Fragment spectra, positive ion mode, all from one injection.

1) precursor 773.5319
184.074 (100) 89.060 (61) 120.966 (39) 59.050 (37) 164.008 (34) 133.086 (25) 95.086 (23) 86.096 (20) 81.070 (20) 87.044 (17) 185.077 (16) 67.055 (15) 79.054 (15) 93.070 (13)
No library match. Formula: undetermined. Low-mass fragments fit 133.086 C6H13O3+, 95.086 C7H11+, 93.070 C7H9+, 89.060 C4H9O2+, 87.044 C4H7O2+, 86.096 C5H12N+, 81.070 C6H9+, 79.054 C6H7+, 67.055 C5H7+, 59.050 C3H7O+. RT 6.9 min.

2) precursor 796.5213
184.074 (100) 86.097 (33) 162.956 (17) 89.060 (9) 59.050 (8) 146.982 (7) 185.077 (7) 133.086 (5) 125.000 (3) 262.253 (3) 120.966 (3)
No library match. Formula: undetermined. Low-mass fragments fit 89.060 C4H9O2+, 86.097 C5H12N+, 59.050 C3H7O+. RT 6.6 min.

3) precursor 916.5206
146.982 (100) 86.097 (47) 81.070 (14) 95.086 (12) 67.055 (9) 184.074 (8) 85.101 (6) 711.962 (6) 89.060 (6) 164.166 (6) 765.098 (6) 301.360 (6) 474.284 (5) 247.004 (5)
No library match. Formula: undetermined. Low-mass fragments fit 95.086 C7H11+, 89.060 C4H9O2+, 86.097 C5H12N+, 85.101 C6H13+, 81.070 C6H9+, 67.055 C5H7+. RT 7.1 min.

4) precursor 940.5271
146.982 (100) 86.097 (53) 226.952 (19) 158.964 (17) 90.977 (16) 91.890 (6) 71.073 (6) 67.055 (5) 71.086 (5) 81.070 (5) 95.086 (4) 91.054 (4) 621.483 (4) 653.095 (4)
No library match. Formula: undetermined. Low-mass fragments fit 86.097 C5H12N+, 67.055 C5H7+. RT 8.3 min.

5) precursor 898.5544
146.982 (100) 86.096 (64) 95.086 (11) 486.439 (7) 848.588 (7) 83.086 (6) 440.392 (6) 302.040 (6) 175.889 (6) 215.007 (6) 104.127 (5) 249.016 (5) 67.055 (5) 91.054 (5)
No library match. Formula: undetermined. Low-mass fragments fit 95.086 C7H11+, 91.054 C7H7+, 86.096 C5H12N+, 83.086 C6H11+, 67.055 C5H7+. RT 8.3 min.

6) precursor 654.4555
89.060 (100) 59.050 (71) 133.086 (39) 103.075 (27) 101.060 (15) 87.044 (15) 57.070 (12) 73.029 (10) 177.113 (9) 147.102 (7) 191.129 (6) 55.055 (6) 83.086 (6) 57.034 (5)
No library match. Candidate ion formulas, none certain: C34H65NNaO9+ 0.10. Low-mass fragments fit 147.102 C7H15O3+, 133.086 C6H13O3+, 103.075 C5H11O2+, 101.060 C5H9O2+, 89.060 C4H9O2+, 87.044 C4H7O2+, 83.086 C6H11+, 73.029 C3H5O2+, 59.050 C3H7O+, 57.070 C4H9+, 57.034 C3H5O+, 55.055 C4H7+. RT 6.8 min.

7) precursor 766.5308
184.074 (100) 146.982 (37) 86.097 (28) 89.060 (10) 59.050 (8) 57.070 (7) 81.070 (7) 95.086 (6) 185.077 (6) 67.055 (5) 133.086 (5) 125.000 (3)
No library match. Formula: undetermined. Low-mass fragments fit 95.086 C7H11+, 89.060 C4H9O2+, 86.097 C5H12N+, 81.070 C6H9+, 59.050 C3H7O+, 57.070 C4H9+. RT 6.5 min.

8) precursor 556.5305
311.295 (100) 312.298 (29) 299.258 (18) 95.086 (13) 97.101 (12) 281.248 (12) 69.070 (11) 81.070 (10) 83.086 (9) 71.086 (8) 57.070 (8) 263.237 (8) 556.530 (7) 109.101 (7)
Tentative composition C34H70NO4+. This ion alone may not settle the call. RT 7.0 min.
Peak formulas, by exact mass: m/z 57.070 C4H9+ | m/z 69.070 C5H9+ | m/z 71.086 C5H11+ | m/z 81.070 C6H9+ | m/z 83.086 C6H11+ | m/z 95.086 C7H11+ | m/z 97.101 C7H13+ | m/z 109.101 C8H13+ | m/z 263.237 C18H31O+ | m/z 281.248 C18H33O2+ | m/z 299.258 C18H35O3+ | m/z 311.295 C20H39O2+ | m/z 556.530 C34H70NO4+ precursor

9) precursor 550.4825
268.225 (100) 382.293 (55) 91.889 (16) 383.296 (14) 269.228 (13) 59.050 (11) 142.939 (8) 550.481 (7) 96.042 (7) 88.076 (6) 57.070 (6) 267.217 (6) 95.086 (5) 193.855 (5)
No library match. Formula: undetermined. Low-mass fragments fit 95.086 C7H11+, 88.076 C4H10NO+, 59.050 C3H7O+, 57.070 C4H9+. RT 6.5 min.

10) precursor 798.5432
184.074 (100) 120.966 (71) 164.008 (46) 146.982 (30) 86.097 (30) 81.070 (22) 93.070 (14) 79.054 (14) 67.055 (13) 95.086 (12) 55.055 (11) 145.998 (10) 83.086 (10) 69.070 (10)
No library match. Formula: undetermined. Low-mass fragments fit 95.086 C7H11+, 93.070 C7H9+, 86.097 C5H12N+, 83.086 C6H11+, 81.070 C6H9+, 79.054 C6H7+, 69.070 C5H9+, 67.055 C5H7+, 55.055 C4H7+. RT 8.3 min.

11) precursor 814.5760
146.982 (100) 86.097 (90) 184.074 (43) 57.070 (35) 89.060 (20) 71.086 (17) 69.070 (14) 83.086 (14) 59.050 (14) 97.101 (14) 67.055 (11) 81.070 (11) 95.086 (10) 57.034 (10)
Tentatively the lipid PC O-38:6 (C46H82NO7P, [M+Na]+). This ion alone may not settle the call. RT 7.3 min.
Peak formulas, by exact mass: m/z 57.034 C3H5O+ | m/z 57.070 C4H9+ | m/z 59.050 C3H7O+ | m/z 67.055 C5H7+ | m/z 69.070 C5H9+ | m/z 71.086 C5H11+ | m/z 81.070 C6H9+ | m/z 83.086 C6H11+ | m/z 86.097 C5H12N+ | m/z 95.086 C7H11+ | m/z 97.101 C7H13+ | m/z 146.982 C2H5NaO4P+

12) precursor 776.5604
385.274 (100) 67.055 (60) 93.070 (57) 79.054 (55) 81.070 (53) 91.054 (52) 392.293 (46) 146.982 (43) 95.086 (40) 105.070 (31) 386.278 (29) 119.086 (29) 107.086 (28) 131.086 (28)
Tentative composition C45H79NO7P+. RT 8.2 min.
Peak formulas, by exact mass: m/z 67.055 C5H7+ | m/z 79.054 C6H7+ | m/z 81.070 C6H9+ | m/z 91.054 C7H7+ | m/z 93.070 C7H9+ | m/z 95.086 C7H11+ | m/z 105.070 C8H9+ | m/z 107.086 C8H11+ | m/z 119.086 C9H11+ | m/z 131.086 C10H11+ | m/z 385.274 C25H37O3+ | m/z 392.293 C20H43NO4P+

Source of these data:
Organism: Homo sapiens
Mass spectrometer: Q Exactive
Study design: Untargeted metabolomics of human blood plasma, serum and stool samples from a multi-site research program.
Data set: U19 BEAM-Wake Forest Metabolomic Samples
Keywords: Serum, Plasma, Fecal
MassIVE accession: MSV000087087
